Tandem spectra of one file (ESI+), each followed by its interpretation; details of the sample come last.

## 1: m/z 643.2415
big peaks (above 50% of base peak): 333.062 | mid-size peaks (15-50%): 167.070 [C9H11O3+],181.049 [C9H9O4+],191.070 [C11H11O3+],334.065 | small peaks (below 15%): 121.065 [C8H9O+],137.060,168.074,173.060 [C11H9O2+],205.086 [C12H13O3+],233.080 [C13H13O4+],235.096 [C13H15O4+],385.128 [C21H21O7+],417.155 [C22H25O8+]
What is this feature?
Tentative composition C33H39O13+. This scan alone may not settle the call. Estimated probability 0.75. Elutes at 3.1 min.

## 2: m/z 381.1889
big peaks (above 50% of base peak): 121.065 [C8H9O+],137.060,381.188 [C20H29O7+ (precursor)] | mid-size peaks (15-50%): 317.175 [C19H25O4+ (loss of CH2O2 + H2O)],363.180 [C20H27O6+ (loss of H2O)] | small peaks (below 15%): 107.085 [C8H11+],122.068,138.063,271.169 [C18H23O2+ (loss of C2H6O5)],289.179 [C18H25O3+ (loss of C2H4O4)],299.163 [C19H23O3+ (loss of CH6O4)],319.189 [C19H27O4+ (loss of CH2O3)],345.170 [C20H25O5+ (loss of 2 H2O)],347.186
Annotation?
Tentative composition C20H29O7+. This scan alone may not settle the call. Estimated probability 0.87. Elutes at 3.1 min.

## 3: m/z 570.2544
big peaks (above 50% of base peak): 151.039 [C8H7O3+],165.055 [C9H9O3+] | mid-size peaks (15-50%): 121.065 [C8H9O+],137.060,177.054 [C10H9O3+] | small peaks (below 15%): 121.028 [C7H5O2+],131.049 [C9H7O+],161.060 [C10H9O2+],166.058,167.070 [C9H11O3+],181.050 [C9H9O4+],193.049 [C10H9O4+],229.075,325.106
Identity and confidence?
Tentative composition C27H40NO12+. Estimated probability 0.63. Elutes at 3.0 min.

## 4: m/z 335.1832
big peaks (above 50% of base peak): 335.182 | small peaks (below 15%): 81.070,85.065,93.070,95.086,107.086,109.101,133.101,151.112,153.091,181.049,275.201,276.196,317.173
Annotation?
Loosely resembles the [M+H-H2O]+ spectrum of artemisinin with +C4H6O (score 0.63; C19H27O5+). Tentative formulas, best first: C19H27O5+, score 0.70; C17H28NaO5+, score 0.14. Assuming C19H27O5+: peaks explained: 181.049 C9H9O4+, 153.091 C9H13O2+, 151.112 C10H15O+, 133.101 C10H13+, 109.101 C8H13+, 107.086 C8H11+, 95.086 C7H11+, 93.070 C7H9+, 85.065 C5H9O+, 81.070 C6H9+. Precursor loses H2O to 317.173. Elutes at 3.1 min.

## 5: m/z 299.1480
big peaks (above 50% of base peak): 299.148 [C15H23O6+ (precursor)] | mid-size peaks (15-50%): 133.101 [C10H13+ (loss of C5H10O6)],145.101 [C11H13+ (loss of C4H10O6)],147.117 [C11H15+ (loss of C4H8O6)],151.112 [C10H15O+ (loss of C5H8O5)],161.096 [C11H13O+ (loss of C4H10O5)],179.107 [C11H15O2+ (loss of C4H8O4)],189.091 [C12H13O2+ (loss of C3H10O4)],193.122 [C12H17O2+ (loss of C3H6O4)],225.112 [C12H17O4+ (loss of C3H6O2)],253.195 | small peaks (below 15%): 91.054 [C7H7+],93.070 [C7H9+],211.148
What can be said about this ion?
C15H23O6+; most likely C15H22O6 as [M+H]+. No structure assigned. This scan alone may not settle the call. Estimated probability 0.73. Elutes at 3.0 min.

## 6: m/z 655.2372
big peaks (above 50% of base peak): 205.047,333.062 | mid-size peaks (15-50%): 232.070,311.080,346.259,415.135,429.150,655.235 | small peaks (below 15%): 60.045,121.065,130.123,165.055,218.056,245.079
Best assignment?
Small ions: 130.123 C7H16NO+, 121.065 C8H9O+, 60.045 C2H6NO+. Elutes at 3.1 min.

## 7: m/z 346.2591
big peaks (above 50% of base peak): 60.045 [C2H6NO+],121.065 [C8H9O+],130.123 [C7H16NO+] | mid-size peaks (15-50%): 95.086 [C7H11+],165.055 [C9H9O3+ (loss of C9H27NO2)],181.049,211.132,346.259 [C18H36NO5+ (precursor)] | small peaks (below 15%): 99.080 [C6H11O+],122.068,125.096 [C8H13O+],142.123 [C8H16NO+],283.169,328.248 [C18H34NO4+ (loss of H2O)]
What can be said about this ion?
Tentative composition C18H36NO5+. Estimated probability 0.79. Elutes at 3.1 min.

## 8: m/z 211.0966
big peaks (above 50% of base peak): 57.034 [C3H5O+ (loss of C8H10O3)] | mid-size peaks (15-50%): 81.034 [C5H5O+ (loss of C6H10O3)] | small peaks (below 15%): 67.055 [C5H7+ (loss of C6H8O4)],81.070 [C6H9+ (loss of C5H6O4)],83.049 [C5H7O+ (loss of C6H8O3)],83.086 [C6H11+ (loss of C5H4O4)],91.054 [C7H7+ (loss of C4H8O4)],95.049 [C6H7O+ (loss of C5H8O3)],105.070 [C8H9+ (loss of C3H6O4)],147.117,157.101,175.112,193.122,211.097 [C11H15O4+ (precursor)]
Identity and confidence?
C11H15O4+; most likely C11H14O4 as [M+H]+. No structure assigned. Estimated probability 0.82. Elutes at 3.0 min.

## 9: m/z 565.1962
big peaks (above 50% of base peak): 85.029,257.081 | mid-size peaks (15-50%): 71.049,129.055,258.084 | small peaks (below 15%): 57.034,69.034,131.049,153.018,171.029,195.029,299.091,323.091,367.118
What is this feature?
Tentative formulas, best first: C33H29N2O7+, score 0.11. Small ions: 85.029 C4H5O2+, 71.049 C4H7O+, 69.034 C4H5O+, 57.034 C3H5O+. Elutes at 3.1 min.

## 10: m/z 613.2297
big peaks (above 50% of base peak): 163.039 [C9H7O3+],167.070 [C9H11O3+],181.050 [C9H9O4+] | mid-size peaks (15-50%): 137.060,173.060 [C11H9O2+] | small peaks (below 15%): 121.065 [C8H9O+],161.059 [C10H9O2+],191.070 [C11H11O3+],205.085 [C12H13O3+],219.102 [C13H15O3+],233.081 [C13H13O4+],235.097 [C13H15O4+],385.127 [C21H21O7+],417.155 [C22H25O8+ (loss of C10H12O4)]
What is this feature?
Tentative composition C32H37O12+. Estimated probability 0.82. Elutes at 3.1 min.

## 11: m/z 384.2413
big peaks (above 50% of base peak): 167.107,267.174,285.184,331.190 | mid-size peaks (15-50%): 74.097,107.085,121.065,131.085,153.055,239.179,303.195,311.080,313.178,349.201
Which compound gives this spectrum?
Small ions: 131.085 C10H11+, 121.065 C8H9O+, 107.085 C8H11+, 74.097 C4H12N+. Elutes at 3.1 min.

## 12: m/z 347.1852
big peaks (above 50% of base peak): 165.055 [C9H9O3+ (loss of C11H18O2)],166.058,347.185 [C20H27O5+ (precursor)] | mid-size peaks (15-50%): 59.050 [C3H7O+],81.070 [C6H9+],95.086 [C7H11+],107.086 [C8H11+],121.065 [C8H9O+],125.096 [C8H13O+],265.158 [C19H21O+ (loss of CH6O4)],283.169 [C19H23O2+ (loss of CH2O2 + H2O)],289.179 [C18H25O3+ (loss of C2H2O2)],293.152 [C20H21O2+ (loss of 3 H2O)],301.179 [C19H25O3+ (loss of CH2O2)]
What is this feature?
C20H27O5+; most likely C20H26O5 as [M+H]+. No structure assigned. Estimated probability 0.84. Elutes at 3.0 min.
Structure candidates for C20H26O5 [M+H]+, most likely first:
- Macrocalin A, C=C1C(=O)C23CC1CCC2C12COC(O)C1C(C)(C)CCC2OC3=O: 7%
- C=C1C2CCC3C(C2)(C(=O)OCC32C3CCC4(C)COC(O3)C42)C1O: 3%
- something else: 90%

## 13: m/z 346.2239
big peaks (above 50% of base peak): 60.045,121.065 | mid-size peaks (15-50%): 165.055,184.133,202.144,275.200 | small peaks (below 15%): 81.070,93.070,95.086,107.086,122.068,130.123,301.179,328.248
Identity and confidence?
Small ions: 107.086 C8H11+, 95.086 C7H11+, 93.070 C7H9+, 81.070 C6H9+, 60.045 C2H6NO+. Elutes at 3.1 min.

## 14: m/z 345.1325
big peaks (above 50% of base peak): 165.055 [C9H9O3+ (loss of C10H12O3)] | mid-size peaks (15-50%): 60.045,121.065 [C8H9O+],125.096 [C8H13O+],285.112 [C17H17O4+ (loss of C2H4O2)],327.122 [C19H19O5+ (loss of H2O)] | small peaks (below 15%): 95.086 [C7H11+],97.101 [C7H13+],107.086 [C8H11+],130.123,137.060,166.058,211.132,253.086 [C16H13O3+ (loss of C3H8O3)]
Which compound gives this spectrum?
Composition C19H21O6+; not identified further. This scan alone may not settle the call. Estimated probability 0.90. Elutes at 3.0 min.

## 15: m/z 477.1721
big peaks (above 50% of base peak): 477.172 [C22H30NaO10+ (precursor)] | mid-size peaks (15-50%): 115.039 [C5H7O3+] | small peaks (below 15%): 69.034 [C4H5O+],85.028 [C4H5O2+],97.028 [C5H5O2+],133.050 [C5H9O4+],137.059,167.071 [C9H11O3+],167.107 [C10H15O2+],177.054 [C10H9O3+],305.066 [C15H13O7+ (loss of C7H17NaO3)],323.077 [C15H15O8+ (loss of C7H15NaO2)],355.118 [C20H19O6+ (loss of C2H11NaO4)],373.128 [C20H21O7+ (loss of C2H9NaO3)]
Annotation?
Tentative composition C22H30NaO10+. Another ion of the same compound would help confirm this. Estimated probability 0.60. Elutes at 3.0 min.

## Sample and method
Organism: Mus musculus
Instrument: Q Exactive
Study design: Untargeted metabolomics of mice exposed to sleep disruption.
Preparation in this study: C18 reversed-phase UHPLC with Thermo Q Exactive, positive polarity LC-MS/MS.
Treatment: sleep disruption (group not specified)
Strain: C57BL/6N
Method: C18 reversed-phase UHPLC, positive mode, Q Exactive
Data set: ONR MouseStudy
